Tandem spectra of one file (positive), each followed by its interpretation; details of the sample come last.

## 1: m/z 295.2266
67.0544 (29, C5H7+), 69.0700 (24, C5H9+), 71.0856 (34, C5H11+), 81.0699 (41, C6H9+), 83.0856 (19, C6H11+), 93.0699 (35, C7H9+), 95.0856 (33, C7H11+), 99.0805 (31, C6H11O+), 107.0855 (28, C8H11+), 109.1013 (27, C8H13+), 121.1012 (26), 133.1013 (18, C10H13+), 135.1169 (27, C10H15+), 151.1118 (37, C10H15O+), 161.1325 (23, C12H17+), 179.1431 (34, C12H19O+), 259.0968 (19), 277.2163 (100, C18H29O2+ loss of H2O)
Result: Tentatively the lipid FA 18:3;O (C18H30O3, [M+H]+). Elutes at 491 s.

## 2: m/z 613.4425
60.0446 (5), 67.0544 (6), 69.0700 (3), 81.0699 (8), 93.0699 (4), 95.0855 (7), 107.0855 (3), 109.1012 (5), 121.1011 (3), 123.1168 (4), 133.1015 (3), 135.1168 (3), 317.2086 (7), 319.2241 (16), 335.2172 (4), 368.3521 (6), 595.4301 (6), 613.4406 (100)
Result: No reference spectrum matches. No formula scored well. Low-mass fragments fit 135.1168 C10H15+, 133.1015 C10H13+, 123.1168 C9H15+, 109.1012 C8H13+, 107.0855 C8H11+, 95.0855 C7H11+, 93.0699 C7H9+, 81.0699 C6H9+, 69.0700 C5H9+, 67.0544 C5H7+, 60.0446 C2H6NO+. Elutes at 492 s.

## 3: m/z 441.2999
57.0702 (21, C4H9+), 69.0700 (100, C5H9+), 71.0492 (34, C4H7O+), 81.0699 (10, C6H9+), 83.0855 (32, C6H11+), 85.0648 (22, C5H9O+), 95.0856 (10, C7H11+), 107.0856 (9, C8H11+), 109.1012 (8, C8H13+), 113.0597 (10, C6H9O2+), 123.1169 (8, C9H15+), 125.1325 (31, C9H17+), 201.1638 (17, C15H21+), 230.1302 (8), 301.2163 (10, C20H29O2+), 315.2317 (58, C21H31O2+), 316.2352 (8), 400.2481 (8)
Result: Likely formula C28H40O4 ([M+H]+, ion C28H41O4+). Elutes at 491 s.
Possible structures for C28H40O4 [M+H]+ (probability): Jiangxienone, CC(C)C(C)C=CC(C)C1CCC2C(=CC(=O)OC3(C)CCC=CC3=O)C(=O)CCC21C 0.16; not listed 0.84

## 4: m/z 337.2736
55.0546 (14, C4H7+), 57.0338 (13, C3H5O+), 67.0544 (30, C5H7+), 69.0700 (26, C5H9+), 81.0699 (45, C6H9+), 83.0855 (20, C6H11+), 93.0699 (11, C7H9+), 95.0856 (44, C7H11+), 97.1013 (14, C7H13+), 107.0855 (10, C8H11+), 109.1012 (23, C8H13+), 121.1012 (10), 123.1168 (12, C9H15+), 182.0813 (26), 189.0056 (11), 196.1122 (30), 263.2370 (9, C18H31O+ loss of C3H6O2), 337.2739 (100, precursor)
Result: Probably MG 18:2, C21H38O4, as [M+H-H2O]+. Elutes at 492 s.

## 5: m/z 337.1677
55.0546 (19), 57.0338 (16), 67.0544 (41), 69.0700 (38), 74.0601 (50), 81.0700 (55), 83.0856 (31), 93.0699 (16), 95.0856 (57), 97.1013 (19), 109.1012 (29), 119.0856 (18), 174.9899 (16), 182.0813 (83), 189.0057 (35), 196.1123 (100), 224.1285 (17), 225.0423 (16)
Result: Reads as nickel adduct ion (NiC18H31O2+). A better scan would help confirm this. Elutes at 490 s.

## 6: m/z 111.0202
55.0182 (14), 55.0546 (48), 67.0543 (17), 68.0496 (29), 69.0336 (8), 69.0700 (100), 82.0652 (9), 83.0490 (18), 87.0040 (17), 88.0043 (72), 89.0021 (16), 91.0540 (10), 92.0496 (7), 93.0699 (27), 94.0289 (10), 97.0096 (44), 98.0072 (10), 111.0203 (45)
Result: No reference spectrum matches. No formula scored well. Low-mass fragments fit 55.0182 C3H3O+. Elutes at 489 s.

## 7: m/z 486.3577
57.0702 (14, C4H9+), 67.0543 (3), 69.0700 (58, C5H9+), 83.0856 (19, C6H11+), 88.0758 (6), 95.0856 (3), 125.1326 (26, C9H17+), 191.1068 (6, C12H15O2+), 245.1537 (7, C16H21O2+), 315.2318 (100, C21H31O2+), 316.2349 (14), 344.3159 (6, C20H42NO3+), 390.0703 (5), 445.2711 (24), 446.1335 (3), 446.2711 (5), 463.1374 (3), 486.3574 (6, precursor)
Result: Tentative composition C30H48NO4+. Elutes at 492 s.

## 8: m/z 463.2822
69.0700 (1), 81.0698 (1), 95.0856 (1), 109.1013 (1, C8H13+), 131.0468 (1), 147.1169 (1), 161.1324 (3, C12H17+), 171.1379 (1, C10H19O2+), 253.1950 (2, C19H25+), 271.2057 (3, C19H27O+), 285.2214 (3, C20H29O+), 303.2318 (7, C20H31O2+), 304.2349 (1), 355.2242 (26, C21H32NaO3+), 356.2275 (4), 396.2512 (1), 445.3317 (3), 463.2818 (100, precursor)
Result: Likely formula C28H40O4 ([M+Na]+, ion C28H40NaO4+). Elutes at 490 s.
Possible structures for C28H40O4 [M+Na]+ (probability): Jiangxienone, CC(C)C(C)C=CC(C)C1CCC2C(=CC(=O)OC3(C)CCC=CC3=O)C(=O)CCC21C 0.43; not listed 0.57

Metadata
Source: Alternaria
Instrument: Q Exactive
Preparation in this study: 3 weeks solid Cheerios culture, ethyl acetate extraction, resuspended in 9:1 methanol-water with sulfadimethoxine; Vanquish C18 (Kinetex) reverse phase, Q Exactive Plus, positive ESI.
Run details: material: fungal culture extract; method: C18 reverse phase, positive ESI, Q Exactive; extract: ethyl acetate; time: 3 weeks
Title: Chemical and Genetic Fungal Diversity
